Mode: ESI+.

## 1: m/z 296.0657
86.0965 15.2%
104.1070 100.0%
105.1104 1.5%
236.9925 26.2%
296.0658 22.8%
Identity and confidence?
Likely Glycero-3-phosphocholine, C[N+](C)(C)CCOP(=O)([O-])OCC(O)CO (C8H20NO6P, [M+K]+). Likely class: Glycerophospholipids. Retention time: 18 s.
Chance of each structure for C8H20NO6P [M+K]+: Glycero-3-phosphocholine, C[N+](C)(C)CCOP(=O)([O-])OCC(O)CO (87%); not listed (13%)
Annotated peaks: 86.0965: C5H12N+; 104.1070: C5H14NO+ choline; 236.9925: C5H11KO6P+ (*CCOP(=O)([O-])OCC(O)CO); 296.0658: C8H20KNO6P+ (precursor)

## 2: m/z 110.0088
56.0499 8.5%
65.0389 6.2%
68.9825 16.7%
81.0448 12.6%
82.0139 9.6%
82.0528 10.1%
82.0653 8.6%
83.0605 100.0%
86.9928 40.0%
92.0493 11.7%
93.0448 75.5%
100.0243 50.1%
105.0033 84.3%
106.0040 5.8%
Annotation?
Likely magnesium adduct ion: MgC3H4NO2+. Retention time: 16 s.

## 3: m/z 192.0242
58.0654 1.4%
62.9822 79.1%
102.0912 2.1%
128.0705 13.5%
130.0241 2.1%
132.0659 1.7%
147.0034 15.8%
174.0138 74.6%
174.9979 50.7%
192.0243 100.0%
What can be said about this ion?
Mass differences fit NH3 to 174.9979, H2O to 174.0138, CH3NO to 147.0034, C5H7NO3 to 62.9822. Retention time: 18 s.

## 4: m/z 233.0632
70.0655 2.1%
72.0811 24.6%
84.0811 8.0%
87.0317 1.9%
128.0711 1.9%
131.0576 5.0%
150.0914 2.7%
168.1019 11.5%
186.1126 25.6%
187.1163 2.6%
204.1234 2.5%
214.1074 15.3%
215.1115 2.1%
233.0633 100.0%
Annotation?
Low-mass fragments fit 128.0711 C6H10NO2+, 70.0655 C4H8N+. Retention time: 19 s.

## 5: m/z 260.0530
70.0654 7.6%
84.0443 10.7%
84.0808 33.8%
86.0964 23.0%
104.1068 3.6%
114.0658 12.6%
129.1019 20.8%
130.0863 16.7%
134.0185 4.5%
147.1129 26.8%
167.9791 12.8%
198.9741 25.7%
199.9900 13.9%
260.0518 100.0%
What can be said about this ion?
Tentative composition C11H11NNaO5+. This ion alone may not settle the call. Retention time: 17 s.

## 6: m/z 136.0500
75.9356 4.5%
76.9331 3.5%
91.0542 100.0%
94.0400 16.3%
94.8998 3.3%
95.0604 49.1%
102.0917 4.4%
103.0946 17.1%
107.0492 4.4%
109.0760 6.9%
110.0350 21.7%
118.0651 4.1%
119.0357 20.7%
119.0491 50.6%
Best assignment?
Tentative composition C6H6N3O+. This ion alone may not settle the call. Retention time: 16 s.

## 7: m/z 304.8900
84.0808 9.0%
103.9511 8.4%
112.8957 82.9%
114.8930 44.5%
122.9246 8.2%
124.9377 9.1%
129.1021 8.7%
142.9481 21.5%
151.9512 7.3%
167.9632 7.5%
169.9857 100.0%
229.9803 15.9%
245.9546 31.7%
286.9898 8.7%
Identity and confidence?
Likely inorganic or metal-containing ion. Retention time: 15 s.

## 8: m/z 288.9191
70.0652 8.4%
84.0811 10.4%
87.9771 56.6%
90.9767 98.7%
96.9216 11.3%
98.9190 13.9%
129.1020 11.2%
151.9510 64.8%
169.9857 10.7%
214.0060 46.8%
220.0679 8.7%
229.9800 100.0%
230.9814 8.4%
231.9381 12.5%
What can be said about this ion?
Likely inorganic or metal-containing ion. Retention time: 15 s.

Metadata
Source: Rattus
Mass spectrometer: Q Exactive
Preparation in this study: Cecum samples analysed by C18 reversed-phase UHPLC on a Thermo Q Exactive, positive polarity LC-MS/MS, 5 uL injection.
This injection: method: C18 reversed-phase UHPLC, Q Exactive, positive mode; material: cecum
Dataset: SEED - Rat Cecum
MassIVE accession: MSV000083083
